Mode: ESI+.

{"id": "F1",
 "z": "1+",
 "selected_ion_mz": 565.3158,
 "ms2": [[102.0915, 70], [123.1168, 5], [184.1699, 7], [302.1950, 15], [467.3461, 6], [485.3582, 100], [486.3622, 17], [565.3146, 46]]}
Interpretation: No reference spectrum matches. No formula scored well. Mass differences fit SO3 to 485.3582. Fragments with one fitting formula: 102.0915 C5H12NO+. Elutes at 2.5 min.

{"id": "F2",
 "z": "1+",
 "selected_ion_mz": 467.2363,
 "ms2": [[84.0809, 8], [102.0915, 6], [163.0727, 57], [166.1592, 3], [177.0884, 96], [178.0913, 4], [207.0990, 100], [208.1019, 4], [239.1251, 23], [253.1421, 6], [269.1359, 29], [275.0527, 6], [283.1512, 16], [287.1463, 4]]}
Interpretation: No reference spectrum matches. No formula scored well. Fragments with one fitting formula: 102.0915 C5H12NO+, 84.0809 C5H10N+. Elutes at 2.8 min.

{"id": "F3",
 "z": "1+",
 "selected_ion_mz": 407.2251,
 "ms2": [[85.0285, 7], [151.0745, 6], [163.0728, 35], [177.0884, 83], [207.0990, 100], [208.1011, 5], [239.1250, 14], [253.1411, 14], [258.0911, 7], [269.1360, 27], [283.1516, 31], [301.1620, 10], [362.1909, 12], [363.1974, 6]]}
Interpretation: Ion C15H31N6O7+, likely [M+H]+ of C15H30N6O7; structure open. Elutes at 3.3 min.
Chance of each structure for C15H30N6O7 [M+H]+: COCOCN(COC)c1nc(N(CO)COC)nc(N(COC)COC)n1 (0.49); other (0.51)
Fragment ions: 362.1909 C13H26N6O6+•; 301.1620 C11H21N6O4+; 207.0990 C8H11N6O+; 177.0884 C7H9N6+; 163.0728 C6H7N6+; 85.0285 C4H5O2+

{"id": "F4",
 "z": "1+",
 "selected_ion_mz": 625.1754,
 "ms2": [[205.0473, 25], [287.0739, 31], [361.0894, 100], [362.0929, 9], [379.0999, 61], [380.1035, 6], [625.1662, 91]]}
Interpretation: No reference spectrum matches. Ranked ion formulas (unconfirmed): C22H34N4O15P+ (score 0.10, explains 97%). Elutes at 3.6 min.

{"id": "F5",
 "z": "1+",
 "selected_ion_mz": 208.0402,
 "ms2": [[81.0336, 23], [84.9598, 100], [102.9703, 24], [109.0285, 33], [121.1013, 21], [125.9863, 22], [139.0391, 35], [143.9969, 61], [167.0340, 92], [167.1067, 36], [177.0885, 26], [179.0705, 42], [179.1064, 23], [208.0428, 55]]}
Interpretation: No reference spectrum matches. No formula scored well. Elutes at 3.6 min.

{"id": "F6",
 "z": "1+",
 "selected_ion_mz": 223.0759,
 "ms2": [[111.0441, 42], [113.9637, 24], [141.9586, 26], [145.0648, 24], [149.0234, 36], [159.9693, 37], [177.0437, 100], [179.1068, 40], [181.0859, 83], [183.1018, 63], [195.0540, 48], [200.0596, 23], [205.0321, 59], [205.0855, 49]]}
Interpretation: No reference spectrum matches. No formula scored well. Elutes at 3.7 min.

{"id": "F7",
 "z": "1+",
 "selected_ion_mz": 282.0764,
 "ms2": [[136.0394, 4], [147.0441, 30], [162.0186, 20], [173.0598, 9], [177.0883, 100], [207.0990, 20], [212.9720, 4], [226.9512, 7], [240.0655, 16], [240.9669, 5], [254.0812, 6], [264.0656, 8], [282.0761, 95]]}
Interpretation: Best ion formula, uncertain: C16H12NO4+. Possibly formed in the source. Elutes at 4.5 min.

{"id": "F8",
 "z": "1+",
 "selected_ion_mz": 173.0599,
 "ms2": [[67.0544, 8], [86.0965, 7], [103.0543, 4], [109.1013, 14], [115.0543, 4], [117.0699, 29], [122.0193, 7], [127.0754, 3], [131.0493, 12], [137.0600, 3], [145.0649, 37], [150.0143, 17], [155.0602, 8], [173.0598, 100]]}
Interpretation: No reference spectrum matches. No formula scored well. Mass differences fit CO to 145.0649, C2H2O to 131.0493. Fragments with one fitting formula: 117.0699 C9H9+, 115.0543 C9H7+, 103.0543 C8H7+, 67.0544 C5H7+. Elutes at 4.6 min.

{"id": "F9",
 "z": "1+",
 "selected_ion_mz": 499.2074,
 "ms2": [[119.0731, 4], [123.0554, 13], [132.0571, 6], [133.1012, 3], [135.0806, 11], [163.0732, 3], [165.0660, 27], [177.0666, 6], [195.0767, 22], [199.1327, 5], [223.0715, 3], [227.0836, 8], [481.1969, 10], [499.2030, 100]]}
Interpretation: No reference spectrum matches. No formula scored well. Mass differences fit H2O to 481.1969. Fragments with one fitting formula: 135.0806 C9H11O+, 133.1012 C10H13+, 123.0554 C6H7N2O+. Elutes at 4.6 min.

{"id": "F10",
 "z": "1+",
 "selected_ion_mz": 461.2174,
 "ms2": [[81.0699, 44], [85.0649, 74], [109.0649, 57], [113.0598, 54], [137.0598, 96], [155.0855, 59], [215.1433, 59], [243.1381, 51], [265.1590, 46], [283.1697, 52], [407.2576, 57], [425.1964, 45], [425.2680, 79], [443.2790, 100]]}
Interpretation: Best ion formula, uncertain: C25H33O8+. Elutes at 5.0 min.
Fragment ions: 425.1964 C25H29O6+ loss of 2 H2O; 283.1697 C19H23O2+; 265.1590 C19H21O+; 243.1381 C16H19O2+; 215.1433 C15H19O+; 155.0855 C12H11+; 137.0598 C8H9O2+; 113.0598 C6H9O2+; 109.0649 C7H9O+; 85.0649 C5H9O+; 81.0699 C6H9+

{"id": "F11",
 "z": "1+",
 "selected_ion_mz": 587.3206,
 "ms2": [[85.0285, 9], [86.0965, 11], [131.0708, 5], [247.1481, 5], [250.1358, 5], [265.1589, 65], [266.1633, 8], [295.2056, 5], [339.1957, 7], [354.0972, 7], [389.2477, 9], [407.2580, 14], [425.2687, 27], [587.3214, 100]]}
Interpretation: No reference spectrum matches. No formula scored well. Mass differences fit C6H10O5 to 425.2687, C6H12O6 to 407.2580. Fragments with one fitting formula: 131.0708 C6H11O3+, 86.0965 C5H12N+, 85.0285 C4H5O2+. Elutes at 5.1 min.

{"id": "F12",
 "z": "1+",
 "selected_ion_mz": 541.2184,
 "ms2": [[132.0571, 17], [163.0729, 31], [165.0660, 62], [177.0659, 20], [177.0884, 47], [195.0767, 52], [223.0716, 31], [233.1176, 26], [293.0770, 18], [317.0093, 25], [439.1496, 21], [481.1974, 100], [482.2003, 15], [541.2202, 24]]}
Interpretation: Best ion formula, uncertain: C28H33N2O9+. Elutes at 5.5 min.
Fragment ions: 541.2202 precursor; 481.1974 C26H29N2O7+ loss of C2H4O2; 439.1496 C23H23N2O7+; 293.0770 C13H13N2O6+; 233.1176 C14H17O3+; 223.0716 C10H11N2O4+; 195.0767 C9H11N2O3+; 177.0659 C9H9N2O2+; 165.0660 C8H9N2O2+; 132.0571 C9H8O+•

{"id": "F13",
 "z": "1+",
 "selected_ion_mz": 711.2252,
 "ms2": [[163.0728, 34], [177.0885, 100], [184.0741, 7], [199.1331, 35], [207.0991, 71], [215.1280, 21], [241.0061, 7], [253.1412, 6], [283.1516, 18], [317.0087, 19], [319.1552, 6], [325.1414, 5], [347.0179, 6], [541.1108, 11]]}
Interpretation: Best ion formula, uncertain: C38H38F3O8S+. Elutes at 5.6 min.
Chance of each structure for C38H37F3O8S [M+H]+: iralukast, CCCc1c(OCCCCC=CC=CC(Sc2ccc3c(=O)cc(C(=O)O)oc3c2)C(O)c2cccc(C(F)(F)F)c2)ccc(C(C)=O)c1O (0.47); other (0.53)
Fragment ions: 541.1108 C28H20F3O8+; 253.1412 C12H20F3O2+; 215.1280 C11H19O4+; 199.1331 C11H19O3+; 177.0885 C9H12F3+; 163.0728 C8H10F3+

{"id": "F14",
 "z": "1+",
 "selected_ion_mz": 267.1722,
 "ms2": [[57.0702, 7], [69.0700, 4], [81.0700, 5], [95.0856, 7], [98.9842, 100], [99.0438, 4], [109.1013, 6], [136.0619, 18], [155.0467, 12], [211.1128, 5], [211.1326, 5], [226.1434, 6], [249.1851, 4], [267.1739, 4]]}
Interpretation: Ion C12H28O4P+, likely [M+H]+ of C12H27O4P; structure open. Elutes at 6.4 min.
Chance of each structure for C12H27O4P [M+H]+: Tributyl phosphate, CCCCOP(=O)(OCCCC)OCCCC (0.30); Triisobutyl phosphate, CC(C)COP(=O)(OCC(C)C)OCC(C)C (0.05); other (0.65)
Fragment ions: 267.1739 precursor; 155.0467 C4H12O4P+; 109.1013 C8H13+; 98.9842 H4O4P+; 95.0856 C7H11+; 81.0700 C6H9+; 69.0700 C5H9+; 57.0702 C4H9+

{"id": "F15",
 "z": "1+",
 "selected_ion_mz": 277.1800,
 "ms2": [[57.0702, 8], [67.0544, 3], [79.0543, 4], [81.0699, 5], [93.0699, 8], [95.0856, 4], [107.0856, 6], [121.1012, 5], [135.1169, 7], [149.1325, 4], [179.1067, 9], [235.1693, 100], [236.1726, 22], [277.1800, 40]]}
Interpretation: Ion C17H25O3+, likely [M+H]+ of C17H24O3; structure open. Elutes at 6.7 min.
Chance of each structure for C17H24O3 [M+H]+: (2,6-ditert-butyl-4-formylphenyl) acetate, CC(=O)Oc1c(C(C)(C)C)cc(C=O)cc1C(C)(C)C (0.37); (3,6-ditert-butyl-2-formylphenyl) acetate, CC(=O)Oc1c(C(C)(C)C)ccc(C(C)(C)C)c1C=O (0.05); (2,4-ditert-butyl-6-formylphenyl) acetate, CC(=O)Oc1c(C=O)cc(C(C)(C)C)cc1C(C)(C)C (0.04); other (0.54)
Fragment ions: 277.1800 precursor; 235.1693 C15H23O2+ loss of C2H2O; 179.1067 C11H15O2+ loss of C6H10O; 135.1169 C10H15+; 121.1012 C9H13+; 107.0856 C8H11+; 93.0699 C7H9+; 81.0699 C6H9+; 57.0702 C4H9+

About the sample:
Acquired on: Q Exactive
This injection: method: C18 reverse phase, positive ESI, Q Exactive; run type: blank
Project: Chemical and Genetic Fungal Diversity
Keywords: LCMS, ALTERNARIA
